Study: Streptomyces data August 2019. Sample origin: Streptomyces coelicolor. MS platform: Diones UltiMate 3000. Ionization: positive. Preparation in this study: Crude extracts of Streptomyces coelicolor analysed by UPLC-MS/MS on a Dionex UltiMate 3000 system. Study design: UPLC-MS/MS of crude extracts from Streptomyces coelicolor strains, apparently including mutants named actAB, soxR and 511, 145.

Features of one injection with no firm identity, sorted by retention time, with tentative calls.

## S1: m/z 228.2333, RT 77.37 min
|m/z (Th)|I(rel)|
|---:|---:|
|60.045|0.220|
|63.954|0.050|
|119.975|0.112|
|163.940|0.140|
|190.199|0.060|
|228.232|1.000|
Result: Likely inorganic or metal-containing ion. This scan alone may not settle the call. Confidence 0.78.

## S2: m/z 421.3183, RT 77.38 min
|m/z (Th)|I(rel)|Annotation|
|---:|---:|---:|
|57.071|0.088|C4H9+|
|71.086|0.070|C5H11+|
|73.915|0.049||
|79.060|0.052||
|85.102|0.124|C6H13+|
|87.045|1.000|C4H7O2+|
|89.060|0.125|C4H9O2+|
Result: Best ion formula, uncertain: C22H45O7+. Another ion of the same compound would help confirm this. Confidence 0.59.

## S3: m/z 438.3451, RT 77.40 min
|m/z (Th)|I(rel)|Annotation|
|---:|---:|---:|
|57.071|0.095|C4H9+|
|71.086|0.108|C5H11+|
|85.102|0.078|C6H13+|
|87.045|1.000|C4H7O2+|
|89.060|0.108|C4H9O2+|
|133.086|0.065|C6H13O3+|
Result: Tentatively CCCCCCCCCCOCCOCCOCCOCCOCCOC(C)=O or a related isomer (C22H44O7, [M+NH4]+). Confidence 0.68.
Candidates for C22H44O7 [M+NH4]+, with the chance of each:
  CCCCCCCCCCOCCOCCOCCOCCOCCOC(C)=O, p=68%
  none of these, p=32%

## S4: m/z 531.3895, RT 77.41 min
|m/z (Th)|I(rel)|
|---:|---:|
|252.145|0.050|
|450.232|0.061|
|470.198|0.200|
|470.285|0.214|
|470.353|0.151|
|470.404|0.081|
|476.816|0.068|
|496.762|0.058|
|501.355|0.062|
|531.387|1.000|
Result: Best ion formula, uncertain: C27H56NaO8+. Another ion of the same compound would help confirm this.

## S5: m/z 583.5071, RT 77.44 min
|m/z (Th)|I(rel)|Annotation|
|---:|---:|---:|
|70.066|0.308|C4H8N+|
|115.087|1.000|C5H11N2O+|
|116.071|0.104|C5H10NO2+|
|133.097|0.041|C5H13N2O2+|
|209.191|0.048|C14H25O+|
|305.259|0.083|C19H33N2O+|
|323.269|0.110|C19H35N2O2+|
|324.253|0.059|C19H34NO3+|
|341.280|0.119|C19H37N2O3+|
|357.310|0.044||
Result: Tentatively CCCCCCCCCCCCCCC(=O)OC(CCCCCC)CCCCCCC(=O)NC(CCCN)C(=O)O or a related isomer (C34H66N2O5, [M+H]+). Likely class: Carboxylic acids and derivatives. Confidence 0.52.
Candidates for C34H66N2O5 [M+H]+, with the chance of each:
  CCCCCCCCCCCCCCC(=O)OC(CCCCCC)CCCCCCC(=O)NC(CCCN)C(=O)O, p=15%
  CCCCCCCCCCCC(CC(=O)NC(CCCN)C(=O)O)OC(=O)CCCCCCCCCCCC(C)C (in silico), p=5%
  none of these, p=80%

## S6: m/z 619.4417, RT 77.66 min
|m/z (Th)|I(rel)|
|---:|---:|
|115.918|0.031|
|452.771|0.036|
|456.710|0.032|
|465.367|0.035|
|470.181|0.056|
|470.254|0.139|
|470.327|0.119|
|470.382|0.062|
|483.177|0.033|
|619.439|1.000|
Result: Ion formula C31H64NaO10+; adduct and structure open. Another ion of the same compound would help confirm this.

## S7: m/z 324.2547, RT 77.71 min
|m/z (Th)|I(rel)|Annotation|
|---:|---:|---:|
|57.071|0.151|C4H9+|
|58.000|0.028||
|107.050|0.646|C7H7O+|
|120.987|0.032||
|121.036|0.042||
|149.060|0.643|C9H9O2+ loss of C10H25NO|
|163.111|0.043|C11H15O+ loss of C8H19NO2|
|195.101|1.000|C11H15O3+ loss of C8H19N|
|251.165|0.035||
Result: [M+NH4]+ of C19H30O3; best candidate, uncertain: ethyl 3-(3,5-ditert-butyl-4-hydroxyphenyl)propanoate, CCOC(=O)CCc1cc(C(C)(C)C)c(O)c(C(C)(C)C)c1. Confidence 0.68.
Candidates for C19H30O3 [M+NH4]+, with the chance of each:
  ethyl 3-(3,5-ditert-butyl-4-hydroxyphenyl)propanoate, CCOC(=O)CCc1cc(C(C)(C)C)c(O)c(C(C)(C)C)c1, p=68%
  ethyl 3-[3,5-di(butan-2-yl)-4-hydroxyphenyl]propanoate, CCOC(=O)CCc1cc(C(C)CC)c(O)c(C(C)CC)c1, p=8%
  none of these, p=24%

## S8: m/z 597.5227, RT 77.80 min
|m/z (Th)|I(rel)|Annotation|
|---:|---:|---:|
|70.066|0.342|C4H8N+|
|115.087|1.000|C5H11N2O+|
|116.071|0.093|C5H10NO2+|
|319.274|0.046|C20H35N2O+|
|333.289|0.043||
|337.285|0.111|C20H37N2O2+|
|338.268|0.056||
|351.301|0.073|C21H39N2O2+|
|355.295|0.077|C20H39N2O3+|
|369.312|0.042|C21H41N2O3+|
Result: Ion C35H69N2O5+, likely [M+H]+ of C35H68N2O5; structure open. Likely class: Carboxylic acids and derivatives. Confidence 1.00.
Candidates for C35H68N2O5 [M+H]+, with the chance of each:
  CCCCCCCCCCCCC(CC(=O)NC(CCCN)C(=O)O)OC(=O)CCCCCCCCCCCC(C)C (in silico), p=10%
  CC(C)CCCCCCCCCCCC(=O)OC(CCCCCCCCCC(C)C)CC(=O)NC(CCCN)C(=O)O (in silico), p=5%
  CCCCCCCCCCCCCCC(=O)OC(CCCCCCC)CCCCCCC(=O)NC(CCCN)C(=O)O, p=3%
  5-amino-2-(9-undecanoyloxynonadecanoylamino)pentanoic acid, CCCCCCCCCCC(=O)OC(CCCCCCCCCC)CCCCCCCC(=O)NC(CCCN)C(=O)O, p=3%
  none of these, p=79%

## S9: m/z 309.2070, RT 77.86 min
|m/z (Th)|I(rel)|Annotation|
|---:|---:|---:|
|57.071|1.000|C4H9+|
|58.066|0.018||
|119.085|0.022||
|139.818|0.027||
|179.107|0.197|C11H15O2+ loss of C7H14O2|
|188.066|0.023||
|225.149|0.038||
Result: Ion C18H29O4+, likely [M+H]+ of C18H28O4; structure open. Confidence 0.81.

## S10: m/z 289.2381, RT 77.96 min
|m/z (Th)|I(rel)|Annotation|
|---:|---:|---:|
|57.071|0.115|C4H9+|
|62.061|0.043||
|71.086|0.098|C5H11+|
|85.102|0.061|C6H13+|
|87.045|1.000|C4H7O2+|
|89.060|0.060||
|180.089|0.049||
|199.092|0.173||
|200.095|0.741||
|248.201|0.068||
Result: Ion C16H33O4+, likely [M+H]+ of C16H32O4; structure open. Confidence 0.73.
Candidates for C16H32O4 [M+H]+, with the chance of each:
  2-(2-decoxyethoxy)ethyl acetate, CCCCCCCCCCOCCOCCOC(C)=O, p=13%
  1-(2-undecyl-1,3-dioxolan-4-yl)ethane-1,2-diol, CCCCCCCCCCCC1OCC(C(O)CO)O1, p=5%
  Diethylene glycol monolaurate, CCCCCCCCCCCC(=O)OCCOCCO, p=4%
  none of these, p=78%

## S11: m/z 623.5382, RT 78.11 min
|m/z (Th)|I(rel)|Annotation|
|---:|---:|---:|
|54.984|0.045||
|70.066|0.342|C4H8N+|
|76.891|0.049||
|81.902|0.056||
|91.883|0.077||
|115.087|1.000|C5H11N2O+|
|116.071|0.083|C5H10NO2+|
|345.291|0.063||
|363.299|0.122||
Result: Ion C37H71N2O5+, likely [M+H]+ of C37H70N2O5; structure open. Likely class: Carboxylic acids and derivatives. Confidence 0.95.
Candidates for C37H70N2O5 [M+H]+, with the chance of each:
  CCCCCCCC=CC(CCCCCCC(=O)NC(CCCN)C(=O)O)OC(=O)CCCCCCCCCCCCCC, p=16%
  CCCCCCC=CCCCCCCCC(=O)OC(CCCCCCCC)CCCCCCC(=O)NC(CCCN)C(=O)O, p=6%
  CCCCCCCCC=CCCCC(CCCCCCCC(=O)NC(CCCN)C(=O)O)OC(=O)CCCCCCCCC, p=5%
  none of these, p=73%

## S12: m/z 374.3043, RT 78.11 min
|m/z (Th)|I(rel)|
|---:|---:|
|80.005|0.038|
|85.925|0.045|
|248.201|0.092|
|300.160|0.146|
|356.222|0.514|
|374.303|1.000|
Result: Ion formula C22H41NNaO2+; adduct and structure open. Another ion of the same compound would help confirm this.

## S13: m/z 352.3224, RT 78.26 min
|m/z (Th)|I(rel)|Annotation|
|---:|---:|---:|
|67.055|0.469|C5H7+|
|69.071|0.244|C5H9+|
|81.071|0.956|C6H9+|
|83.086|0.330|C6H11+|
|95.086|1.000|C7H11+|
|109.102|0.684|C8H13+|
|123.117|0.328|C9H15+|
|137.132|0.229|C10H17+|
|317.284|0.216|C22H37O+ loss of H2O + NH3|
|335.294|0.752|C22H39O2+ loss of NH3|
Result: Tentatively the lipid FA 22:3 (C22H38O2, [M+NH4]+). Confidence 0.54.

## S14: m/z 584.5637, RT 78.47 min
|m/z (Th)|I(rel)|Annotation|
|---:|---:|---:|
|256.264|0.461|C16H34NO+|
|264.285|0.065||
|284.294|0.251|C18H38NO+|
|311.295|0.091|C20H39O2+|
|313.339|0.069||
|568.925|0.062||
|584.562|1.000|precursor|
Result: Likely the lipid Cer 36:0;O3 (C36H73NO4, [M+H]+). Confidence 0.71.

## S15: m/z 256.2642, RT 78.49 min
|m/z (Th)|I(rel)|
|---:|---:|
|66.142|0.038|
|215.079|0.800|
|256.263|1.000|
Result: Best ion formula, uncertain: C16H34NO+. This scan alone may not settle the call.

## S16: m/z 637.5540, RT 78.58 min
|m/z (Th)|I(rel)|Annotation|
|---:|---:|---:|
|70.066|0.408|C4H8N+|
|70.992|0.052||
|81.070|0.061|C6H9+|
|115.087|1.000|C5H11N2O+|
|251.784|0.070||
|307.225|0.070||
|365.315|0.115||
|391.911|0.065||
|433.874|0.075||
|589.126|0.072||
Result: Ion C38H73N2O5+, likely [M+H]+ of C38H72N2O5; structure open. Likely class: Carboxylic acids and derivatives. This scan alone may not settle the call. Confidence 0.90.
Candidates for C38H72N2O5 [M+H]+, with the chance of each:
  CCCCCCCCC=CC(CCCCCCC(=O)NC(CCCN)C(=O)O)OC(=O)CCCCCCCCCCCCCC, p=14%
  CCCCCCC=CCCCCCCCC(=O)OC(CCCCCCCC)CCCCCCCC(=O)NC(CCCN)C(=O)O, p=5%
  none of these, p=81%

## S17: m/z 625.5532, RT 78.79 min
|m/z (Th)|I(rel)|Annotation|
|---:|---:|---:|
|70.066|0.315|C4H8N+|
|115.087|1.000|C5H11N2O+|
|116.071|0.088|C5H10NO2+|
|133.097|0.038||
|159.076|0.031||
|347.306|0.071||
|357.311|0.031||
|365.316|0.154|C22H41N2O2+|
|366.300|0.079|C22H40NO3+|
|383.326|0.091|C22H43N2O3+|
Result: Ion C37H73N2O5+, likely [M+H]+ of C37H72N2O5; structure open. Likely class: Carboxylic acids and derivatives. Confidence 0.99.
Candidates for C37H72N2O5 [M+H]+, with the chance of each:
  Ornithine-containing lipid, CC(C)CCCCCCCCCCCC(=O)OC(CCCCCCCCCCCC(C)C)CC(=O)NC(CCCN)C(=O)O, p=19%
  CCCCCCCCCCCCCCC(CC(=O)NC(CCCN)C(=O)O)OC(=O)CCCCCCCCCCCC(C)C (in silico), p=5%
  none of these, p=76%

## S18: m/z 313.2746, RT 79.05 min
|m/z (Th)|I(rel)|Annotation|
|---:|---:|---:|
|57.034|0.217|C3H5O+|
|57.071|0.864|C4H9+|
|71.086|0.754|C5H11+|
|81.071|0.235|C6H9+|
|83.086|0.227|C6H11+|
|85.102|0.459|C6H13+|
|95.086|0.409|C7H11+|
|109.101|0.211|C8H13+|
|257.248|0.130|C16H33O2+ loss of C3H4O|
|313.274|1.000|precursor|
Result: Likely the lipid MG 16:0 (C19H38O4, [M+H-H2O]+). Confidence 0.84.

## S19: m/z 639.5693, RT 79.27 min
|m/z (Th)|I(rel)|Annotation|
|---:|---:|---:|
|70.066|0.336|C4H8N+|
|115.087|1.000|C5H11N2O+|
|116.071|0.081|C5H10NO2+|
|133.097|0.042|C5H13N2O2+|
|159.077|0.029||
|347.305|0.065|C22H39N2O+|
|351.300|0.034||
|365.316|0.161|C22H41N2O2+|
|366.299|0.066||
|383.327|0.083|C22H43N2O3+|
Result: Ion C38H75N2O5+, likely [M+H]+ of C38H74N2O5; structure open. Likely class: Carboxylic acids and derivatives. Confidence 0.97.
Candidates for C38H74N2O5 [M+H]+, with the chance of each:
  CCCCCCCCCCCCCCCCC(=O)OC(CCCCCCCCCCCCC)CC(=O)NC(CCCN)C(=O)O (in silico), p=8%
  CCCCCCCCCCCCCCCCC(=O)OC(CCCCCCCC)CCCCCCC(=O)NC(CCCN)C(=O)O, p=3%
  CC(C)CCCCCCCCCCCCCC(=O)OC(CCCCCCCCCCC(C)C)CC(=O)NC(CCCN)C(=O)O (in silico), p=3%
  none of these, p=86%

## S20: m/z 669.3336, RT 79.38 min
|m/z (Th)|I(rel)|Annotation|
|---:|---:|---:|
|83.050|0.285|C5H7O+|
|147.118|0.061||
|181.026|0.511|C5H10O5P+|
|189.031|0.101|C7H10O4P+|
|245.093|0.096|C11H18O4P+|
|283.110|0.161|C14H20O4P+|
|313.121|0.422|C15H22O5P+|
|369.182|1.000|C19H30O5P+|
|557.206|0.460|C26H39O9P2+ loss of C8H16|
|613.271|0.416|C30H47O9P2+ loss of C4H8|
Result: Ion C34H55O9P2+, likely [M+H]+ of C34H54O9P2; structure open. This scan alone may not settle the call. Confidence 0.79.
Candidates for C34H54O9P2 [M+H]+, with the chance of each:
  COP(=O)(OCC1(CO)COP(=O)(Oc2ccc(C(C)(C)C)cc2C(C)(C)C)OC1)Oc1ccc(C(C)(C)C)cc1C(C)(C)C (in silico), p=15%
  none of these, p=85%

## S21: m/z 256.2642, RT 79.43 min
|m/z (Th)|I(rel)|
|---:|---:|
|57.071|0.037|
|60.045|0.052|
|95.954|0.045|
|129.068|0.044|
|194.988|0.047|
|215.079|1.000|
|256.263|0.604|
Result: Ion formula C16H34NO+; adduct and structure open. This scan alone may not settle the call.

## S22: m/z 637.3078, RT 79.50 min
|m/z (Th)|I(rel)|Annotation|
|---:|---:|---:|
|57.071|0.202|C4H9+|
|83.050|0.064|C5H7O+|
|147.117|0.132|C11H15+|
|239.047|0.086|C11H12O4P+|
|337.023|0.456|C11H15O8P2+|
|393.086|0.446|C15H23O8P2+|
|469.118|0.200|C21H27O8P2+ loss of C12H24|
|525.180|0.760|C25H35O8P2+ loss of C8H16|
|581.242|1.000|C29H43O8P2+ loss of C4H8|
|637.302|0.059|precursor|
Result: [M+H]+ of C33H50O8P2; best candidate, uncertain: CC(C)(C)c1ccc(OP2(=O)OCC3(CO2)COP(=O)(Oc2ccc(C(C)(C)C)cc2C(C)(C)C)OC3)c(C(C)(C)C)c1. Likely class: Organic phosphoric acids and derivatives. Confidence 0.65.
Candidates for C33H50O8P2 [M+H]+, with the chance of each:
  CC(C)(C)c1ccc(OP2(=O)OCC3(CO2)COP(=O)(Oc2ccc(C(C)(C)C)cc2C(C)(C)C)OC3)c(C(C)(C)C)c1, p=65%
  none of these, p=35%

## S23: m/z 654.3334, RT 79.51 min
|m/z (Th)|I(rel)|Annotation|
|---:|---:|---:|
|91.884|0.162||
|127.890|0.051||
|175.830|0.053||
|244.009|0.054||
|337.024|0.095|C11H15O8P2+|
|393.086|0.158|C15H23O8P2+|
|469.124|0.079||
|525.182|0.390|C25H35O8P2+ loss of C8H19N|
|581.243|1.000|C29H43O8P2+ loss of C4H11N|
|637.306|0.230|C33H51O8P2+ loss of NH3|
Result: Best ion formula, uncertain: C33H54NO8P2+. Confidence 0.58.
Candidates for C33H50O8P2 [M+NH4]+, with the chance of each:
  CC(C)(C)c1ccc(OP2(=O)OCC3(CO2)COP(=O)(Oc2ccc(C(C)(C)C)cc2C(C)(C)C)OC3)c(C(C)(C)C)c1, p=33%
  none of these, p=67%

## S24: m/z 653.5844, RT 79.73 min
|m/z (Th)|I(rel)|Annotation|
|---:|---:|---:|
|70.066|0.340|C4H8N+|
|115.087|1.000|C5H11N2O+|
|116.071|0.077|C5H10NO2+|
|133.097|0.063|C5H13N2O2+|
|141.065|0.042|C6H9N2O2+|
|347.304|0.075||
|365.316|0.176|C22H41N2O2+|
|366.300|0.094|C22H40NO3+|
|383.328|0.084|C22H43N2O3+|
|385.343|0.039||
Result: Ion C39H77N2O5+, likely [M+H]+ of C39H76N2O5; structure open. Likely class: Carboxylic acids and derivatives. Confidence 0.95.
Candidates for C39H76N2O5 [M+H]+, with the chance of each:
  CCCCCCCCCCCCCCCCC(=O)OC(CCCCCCCCCCCCCC)CC(=O)NC(CCCN)C(=O)O, p=15%
  CC(C)CCCCCCCCCCCCCC(=O)OC(CCCCCCCCCCCC(C)C)CC(=O)NC(CCCN)C(=O)O (in silico), p=6%
  CCCCCCCCCCCCCCCCC(=O)OC(CCCCCCCC)CCCCCCCC(=O)NC(CCCN)C(=O)O, p=3%
  none of these, p=76%

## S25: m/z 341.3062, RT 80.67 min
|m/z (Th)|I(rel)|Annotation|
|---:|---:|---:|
|57.035|0.312||
|57.071|0.838|C4H9+|
|71.086|0.835|C5H11+|
|81.071|0.228|C6H9+|
|83.087|0.187||
|85.102|0.485|C6H13+|
|95.086|0.450|C7H11+|
|97.102|0.232|C7H13+|
|109.102|0.200|C8H13+|
|341.305|1.000|precursor|
Result: Tentatively the lipid MG 18:0 (C21H42O4, [M+H-H2O]+). Another ion of the same compound would help confirm this. Confidence 0.56.

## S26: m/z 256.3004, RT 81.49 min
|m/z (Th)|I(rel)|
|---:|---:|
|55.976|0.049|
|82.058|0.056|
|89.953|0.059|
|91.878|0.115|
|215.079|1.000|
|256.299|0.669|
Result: Best ion formula, uncertain: C17H38N+. Some main peaks are unassigned, so the spectrum may be mixed.

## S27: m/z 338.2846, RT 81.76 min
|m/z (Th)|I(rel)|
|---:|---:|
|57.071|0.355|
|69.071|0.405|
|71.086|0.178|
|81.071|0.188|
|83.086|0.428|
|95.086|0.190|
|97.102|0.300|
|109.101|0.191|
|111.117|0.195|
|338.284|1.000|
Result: Small ions: 111.117 C8H15+, 109.101 C8H13+, 97.102 C7H13+, 95.086 C7H11+.

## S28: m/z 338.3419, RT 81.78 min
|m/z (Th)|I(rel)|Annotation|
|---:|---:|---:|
|57.071|0.625|C4H9+|
|69.071|0.726|C5H9+|
|71.086|0.487|C5H11+|
|81.071|0.479|C6H9+|
|83.086|1.000|C6H11+|
|95.086|0.527|C7H11+|
|97.102|0.973|C7H13+|
|111.117|0.578|C8H15+|
|135.117|0.458|C10H15+|
|338.341|0.654|precursor|
Result: Ion C22H44NO+, likely [M+H]+ of C22H43NO; structure open. Likely class: Fatty Acyls. Confidence 0.95.

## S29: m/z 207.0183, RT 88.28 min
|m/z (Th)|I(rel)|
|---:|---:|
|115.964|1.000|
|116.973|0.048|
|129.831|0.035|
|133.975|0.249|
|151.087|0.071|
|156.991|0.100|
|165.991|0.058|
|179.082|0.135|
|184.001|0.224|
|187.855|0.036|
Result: Likely inorganic or metal-containing ion. This scan alone may not settle the call. Confidence 0.78.

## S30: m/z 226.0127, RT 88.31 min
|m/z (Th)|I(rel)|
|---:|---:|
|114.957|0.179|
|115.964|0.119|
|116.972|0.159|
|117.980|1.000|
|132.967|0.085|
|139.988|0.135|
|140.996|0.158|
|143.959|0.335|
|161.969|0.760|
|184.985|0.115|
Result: Likely inorganic or metal-containing ion. Confidence 0.80.

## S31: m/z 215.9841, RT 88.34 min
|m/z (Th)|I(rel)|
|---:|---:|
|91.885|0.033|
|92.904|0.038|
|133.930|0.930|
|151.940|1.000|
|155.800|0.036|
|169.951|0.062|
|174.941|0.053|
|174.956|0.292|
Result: Likely inorganic or metal-containing ion. Confidence 0.80.

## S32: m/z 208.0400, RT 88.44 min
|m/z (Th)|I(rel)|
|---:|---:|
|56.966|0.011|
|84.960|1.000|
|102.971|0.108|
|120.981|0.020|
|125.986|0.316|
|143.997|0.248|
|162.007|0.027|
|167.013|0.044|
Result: Probably not a sample metabolite as such: calcium adduct ion, CaC7H10N3O2+. Confidence 0.80.

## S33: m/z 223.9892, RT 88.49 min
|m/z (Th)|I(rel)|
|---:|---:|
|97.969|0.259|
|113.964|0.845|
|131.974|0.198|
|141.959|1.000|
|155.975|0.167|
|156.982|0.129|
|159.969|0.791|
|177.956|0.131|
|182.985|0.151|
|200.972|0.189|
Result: Likely inorganic or metal-containing ion. Confidence 0.80.

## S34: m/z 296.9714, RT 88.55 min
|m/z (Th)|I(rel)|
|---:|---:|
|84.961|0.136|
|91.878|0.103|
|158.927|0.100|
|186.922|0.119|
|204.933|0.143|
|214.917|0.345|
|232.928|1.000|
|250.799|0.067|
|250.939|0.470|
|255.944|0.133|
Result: Likely inorganic or metal-containing ion. Confidence 0.80.
